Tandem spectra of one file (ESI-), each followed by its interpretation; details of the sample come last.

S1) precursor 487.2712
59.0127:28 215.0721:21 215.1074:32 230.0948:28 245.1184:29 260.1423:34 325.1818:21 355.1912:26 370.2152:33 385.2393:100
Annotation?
Tentative composition C28H39O7-. Estimated probability 0.59. Collision energy 27.5.
Assigned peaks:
  215.0721 C13H11O3-
  215.1074 C14H15O2-
  230.0948 C14H14O3-•
  245.1184 C15H17O3-
  260.1423 C16H20O3-•
  325.1818 C21H25O3- loss of C7H14O4
  355.1912 C22H27O4- loss of C6H12O3
  370.2152 C23H30O4-•
  385.2393 C24H33O4- loss of C4H6O3

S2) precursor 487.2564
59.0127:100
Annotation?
Formula candidates: C25H35N4O6- 0.17. Collision energy 27.5.

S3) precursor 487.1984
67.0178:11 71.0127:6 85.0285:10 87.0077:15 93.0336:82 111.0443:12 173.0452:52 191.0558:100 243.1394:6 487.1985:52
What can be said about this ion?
Formula candidates: C27H27N4O5- 0.15. Collision energy 27.5.

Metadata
Species named by the depositors: Solidago canadensis
MS platform: Q Exactive
Dataset: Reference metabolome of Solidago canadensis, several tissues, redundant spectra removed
